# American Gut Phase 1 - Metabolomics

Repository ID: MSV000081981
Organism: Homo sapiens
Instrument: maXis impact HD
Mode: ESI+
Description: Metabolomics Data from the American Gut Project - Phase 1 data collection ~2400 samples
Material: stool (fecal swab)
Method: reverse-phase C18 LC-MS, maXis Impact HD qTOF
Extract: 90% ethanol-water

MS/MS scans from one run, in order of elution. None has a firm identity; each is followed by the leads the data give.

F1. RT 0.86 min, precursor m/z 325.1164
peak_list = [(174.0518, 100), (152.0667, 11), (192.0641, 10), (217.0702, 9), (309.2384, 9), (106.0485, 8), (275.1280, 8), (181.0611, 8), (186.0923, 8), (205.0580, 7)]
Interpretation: Best ion formula, uncertain: C16H18N2NaO4+. Confidence 0.55.
Annotated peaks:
- 174.0518 = C8H9NNaO2+
- 192.0641 = C10H10NO3+
- 205.0580 = C8H10N2NaO3+

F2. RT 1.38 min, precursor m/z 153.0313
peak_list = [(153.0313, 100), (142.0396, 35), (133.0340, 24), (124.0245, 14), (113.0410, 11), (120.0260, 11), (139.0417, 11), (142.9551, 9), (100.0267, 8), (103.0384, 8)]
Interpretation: Best ion formula, uncertain: C9H6NaO+. This ion alone may not settle the call. Much of the strong signal is not assigned to this ion.

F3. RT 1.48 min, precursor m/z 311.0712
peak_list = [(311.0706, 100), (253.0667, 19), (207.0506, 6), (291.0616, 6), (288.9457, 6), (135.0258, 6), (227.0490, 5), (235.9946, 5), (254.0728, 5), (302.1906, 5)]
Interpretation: No formula scored well. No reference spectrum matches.

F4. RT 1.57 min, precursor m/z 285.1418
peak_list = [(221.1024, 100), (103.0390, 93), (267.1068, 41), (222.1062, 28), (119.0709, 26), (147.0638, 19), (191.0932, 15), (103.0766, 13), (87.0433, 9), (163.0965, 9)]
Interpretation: By mass alone: 119.0709 C5H11O3+, 103.0390 C4H7O3+, 87.0433 C4H7O2+. No formula scored well. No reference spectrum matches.

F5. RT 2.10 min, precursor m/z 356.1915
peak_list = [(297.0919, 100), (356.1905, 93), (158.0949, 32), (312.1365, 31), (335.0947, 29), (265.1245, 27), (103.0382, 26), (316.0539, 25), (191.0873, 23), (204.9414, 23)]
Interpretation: By mass alone: 103.0382 C4H7O3+. No formula scored well. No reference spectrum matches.

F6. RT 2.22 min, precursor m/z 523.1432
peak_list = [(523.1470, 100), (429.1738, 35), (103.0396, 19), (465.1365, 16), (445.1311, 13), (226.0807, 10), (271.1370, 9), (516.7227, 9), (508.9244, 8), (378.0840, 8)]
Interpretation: By mass alone: 103.0396 C4H7O3+. No formula scored well. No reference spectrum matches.

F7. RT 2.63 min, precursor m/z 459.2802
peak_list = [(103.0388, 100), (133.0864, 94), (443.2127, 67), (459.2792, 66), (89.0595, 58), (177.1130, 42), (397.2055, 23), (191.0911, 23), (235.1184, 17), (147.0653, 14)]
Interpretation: [M+H]+ of C20H42O11, probably decaethylene glycol, OCCOCCOCCOCCOCCOCCOCCOCCOCCOCCO. Likely class: Organooxygen compounds. Confidence 0.72.
Annotated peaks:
- 89.0595 = C4H9O2+ from *CCOCCO
- 103.0388 = C4H7O3+
- 147.0653 = C6H11O4+
- 191.0911 = C8H15O5+
- 235.1184 = C10H19O6+
- 397.2055 = C17H33O10+
- 459.2792 = precursor
Structure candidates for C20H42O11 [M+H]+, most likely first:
- decaethylene glycol, OCCOCCOCCOCCOCCOCCOCCOCCOCCOCCO 0.72
- other 0.28

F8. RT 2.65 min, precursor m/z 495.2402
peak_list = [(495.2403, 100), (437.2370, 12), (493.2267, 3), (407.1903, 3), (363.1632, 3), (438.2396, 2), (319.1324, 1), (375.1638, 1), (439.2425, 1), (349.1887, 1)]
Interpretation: Best ion formula, uncertain: C20H40NaO12+. A better scan would help confirm this. Confidence 0.79.
Annotated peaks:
- 363.1632 = C14H28NaO9+
- 495.2403 = precursor

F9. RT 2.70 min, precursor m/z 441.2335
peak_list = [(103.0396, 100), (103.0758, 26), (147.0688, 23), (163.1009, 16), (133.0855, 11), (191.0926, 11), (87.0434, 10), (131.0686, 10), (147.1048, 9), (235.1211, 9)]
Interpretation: By mass alone: 103.0758 C5H11O2+, 103.0396 C4H7O3+, 87.0434 C4H7O2+. No formula scored well. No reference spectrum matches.

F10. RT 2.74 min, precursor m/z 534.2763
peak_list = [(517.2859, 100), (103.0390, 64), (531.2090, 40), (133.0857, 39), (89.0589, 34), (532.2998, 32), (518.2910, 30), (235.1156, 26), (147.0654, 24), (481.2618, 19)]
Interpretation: By mass alone: 103.0390 C4H7O3+, 89.0589 C4H9O2+. No formula scored well. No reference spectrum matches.

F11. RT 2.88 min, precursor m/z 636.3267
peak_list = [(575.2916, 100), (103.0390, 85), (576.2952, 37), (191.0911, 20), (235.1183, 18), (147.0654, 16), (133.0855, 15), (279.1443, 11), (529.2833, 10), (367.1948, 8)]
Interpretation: By mass alone: 103.0390 C4H7O3+. No formula scored well. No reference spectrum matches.

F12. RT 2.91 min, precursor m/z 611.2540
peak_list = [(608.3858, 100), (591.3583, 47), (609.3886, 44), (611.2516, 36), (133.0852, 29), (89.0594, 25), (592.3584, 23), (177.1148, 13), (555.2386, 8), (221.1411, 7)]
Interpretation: By mass alone: 89.0594 C4H9O2+. No formula scored well. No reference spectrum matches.

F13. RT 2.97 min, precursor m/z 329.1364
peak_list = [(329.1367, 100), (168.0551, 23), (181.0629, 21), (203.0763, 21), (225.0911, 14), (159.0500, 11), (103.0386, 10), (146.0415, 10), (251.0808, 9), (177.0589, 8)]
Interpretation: By mass alone: 103.0386 C4H7O3+. No formula scored well. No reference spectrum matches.

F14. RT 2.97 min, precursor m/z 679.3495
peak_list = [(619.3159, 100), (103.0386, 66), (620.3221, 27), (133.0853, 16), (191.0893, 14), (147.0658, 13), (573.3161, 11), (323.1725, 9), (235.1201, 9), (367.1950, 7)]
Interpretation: By mass alone: 103.0386 C4H7O3+. No formula scored well. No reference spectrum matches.

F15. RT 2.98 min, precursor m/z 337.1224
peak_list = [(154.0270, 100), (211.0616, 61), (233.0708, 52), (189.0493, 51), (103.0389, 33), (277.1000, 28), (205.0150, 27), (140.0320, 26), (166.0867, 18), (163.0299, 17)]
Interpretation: Neutral losses: C2H4O2 to 277.1000. By mass alone: 166.0867 C9H12NO2+, 103.0389 C4H7O3+. No formula scored well. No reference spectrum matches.

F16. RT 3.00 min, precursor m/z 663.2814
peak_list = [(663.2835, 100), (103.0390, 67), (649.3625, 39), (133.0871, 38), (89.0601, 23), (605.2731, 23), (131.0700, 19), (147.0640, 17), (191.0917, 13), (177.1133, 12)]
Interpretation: By mass alone: 103.0390 C4H7O3+, 89.0601 C4H9O2+. No formula scored well. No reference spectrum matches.

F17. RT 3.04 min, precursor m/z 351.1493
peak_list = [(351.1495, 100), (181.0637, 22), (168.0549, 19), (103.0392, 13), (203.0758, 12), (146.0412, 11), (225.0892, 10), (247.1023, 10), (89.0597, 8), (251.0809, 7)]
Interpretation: By mass alone: 103.0392 C4H7O3+, 89.0597 C4H9O2+. No formula scored well. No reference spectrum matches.

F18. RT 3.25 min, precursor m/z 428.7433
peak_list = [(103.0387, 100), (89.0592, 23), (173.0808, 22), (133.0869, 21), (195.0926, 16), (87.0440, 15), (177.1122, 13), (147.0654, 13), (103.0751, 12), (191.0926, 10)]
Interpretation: By mass alone: 103.0387 C4H7O3+, 89.0592 C4H9O2+, 87.0440 C4H7O2+. No formula scored well. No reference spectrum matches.

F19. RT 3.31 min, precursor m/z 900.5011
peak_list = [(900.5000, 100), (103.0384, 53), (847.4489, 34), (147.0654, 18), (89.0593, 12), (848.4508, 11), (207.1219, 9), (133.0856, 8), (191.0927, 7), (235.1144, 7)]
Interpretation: By mass alone: 103.0384 C4H7O3+, 89.0593 C4H9O2+. No formula scored well. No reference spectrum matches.

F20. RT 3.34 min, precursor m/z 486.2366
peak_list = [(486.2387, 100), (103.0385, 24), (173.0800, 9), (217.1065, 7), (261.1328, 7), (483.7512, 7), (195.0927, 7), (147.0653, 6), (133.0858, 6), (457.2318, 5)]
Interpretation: By mass alone: 103.0385 C4H7O3+. No formula scored well. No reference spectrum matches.

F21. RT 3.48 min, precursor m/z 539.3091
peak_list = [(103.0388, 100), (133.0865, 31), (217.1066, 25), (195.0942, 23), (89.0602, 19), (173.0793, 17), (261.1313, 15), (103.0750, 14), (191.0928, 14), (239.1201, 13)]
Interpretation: By mass alone: 103.0388 C4H7O3+, 89.0602 C4H9O2+. No formula scored well. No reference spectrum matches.

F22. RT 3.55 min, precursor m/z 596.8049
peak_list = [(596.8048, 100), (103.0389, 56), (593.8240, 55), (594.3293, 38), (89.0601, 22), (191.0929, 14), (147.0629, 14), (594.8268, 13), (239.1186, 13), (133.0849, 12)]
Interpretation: By mass alone: 103.0389 C4H7O3+, 89.0601 C4H9O2+. No formula scored well. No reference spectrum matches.

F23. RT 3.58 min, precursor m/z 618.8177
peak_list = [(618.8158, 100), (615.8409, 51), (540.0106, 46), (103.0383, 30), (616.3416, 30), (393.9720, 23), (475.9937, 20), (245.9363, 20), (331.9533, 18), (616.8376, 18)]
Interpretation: By mass alone: 103.0383 C4H7O3+. No formula scored well. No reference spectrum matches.

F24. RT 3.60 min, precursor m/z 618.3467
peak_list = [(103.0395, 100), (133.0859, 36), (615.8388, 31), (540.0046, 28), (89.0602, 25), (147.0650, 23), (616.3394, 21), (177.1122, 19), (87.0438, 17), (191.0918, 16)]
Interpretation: By mass alone: 103.0395 C4H7O3+, 89.0602 C4H9O2+, 87.0438 C4H7O2+. No formula scored well. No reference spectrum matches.

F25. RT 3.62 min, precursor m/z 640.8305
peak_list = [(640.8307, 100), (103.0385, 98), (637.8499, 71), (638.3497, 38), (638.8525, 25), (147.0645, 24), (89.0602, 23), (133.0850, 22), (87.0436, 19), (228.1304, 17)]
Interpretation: By mass alone: 103.0385 C4H7O3+, 89.0602 C4H9O2+, 87.0436 C4H7O2+. No formula scored well. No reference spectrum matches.

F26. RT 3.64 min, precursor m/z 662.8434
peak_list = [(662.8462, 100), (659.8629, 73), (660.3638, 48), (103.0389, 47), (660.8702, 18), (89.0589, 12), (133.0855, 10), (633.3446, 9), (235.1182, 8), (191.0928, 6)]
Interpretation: By mass alone: 103.0389 C4H7O3+, 89.0589 C4H9O2+. No formula scored well. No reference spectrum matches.

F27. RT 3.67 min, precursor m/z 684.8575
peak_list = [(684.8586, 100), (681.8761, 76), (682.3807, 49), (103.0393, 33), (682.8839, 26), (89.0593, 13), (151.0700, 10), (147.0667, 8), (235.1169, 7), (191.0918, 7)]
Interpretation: By mass alone: 103.0393 C4H7O3+, 89.0593 C4H9O2+. No formula scored well. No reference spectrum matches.

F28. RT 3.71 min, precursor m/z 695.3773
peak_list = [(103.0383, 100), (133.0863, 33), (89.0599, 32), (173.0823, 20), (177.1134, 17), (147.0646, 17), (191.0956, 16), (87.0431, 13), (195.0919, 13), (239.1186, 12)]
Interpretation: By mass alone: 103.0383 C4H7O3+, 89.0599 C4H9O2+, 87.0431 C4H7O2+. No formula scored well. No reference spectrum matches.

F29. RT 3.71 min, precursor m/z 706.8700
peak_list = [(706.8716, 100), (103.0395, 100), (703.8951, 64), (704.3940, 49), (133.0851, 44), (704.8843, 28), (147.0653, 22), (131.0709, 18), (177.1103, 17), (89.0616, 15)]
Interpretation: By mass alone: 131.0709 C6H11O3+, 103.0395 C4H7O3+. No formula scored well. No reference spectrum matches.

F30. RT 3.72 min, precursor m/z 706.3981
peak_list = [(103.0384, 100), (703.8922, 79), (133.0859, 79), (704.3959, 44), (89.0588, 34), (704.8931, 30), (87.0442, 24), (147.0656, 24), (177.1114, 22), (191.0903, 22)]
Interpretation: Best ion formula, uncertain: C34H60NO14+. Confidence 0.54.
Annotated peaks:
- 87.0442 = C4H7O2+
- 89.0588 = C4H9O2+
- 103.0384 = C4H7O3+
- 147.0656 = C6H11O4+
- 177.1114 = C8H17O4+
- 191.0903 = C8H15O5+
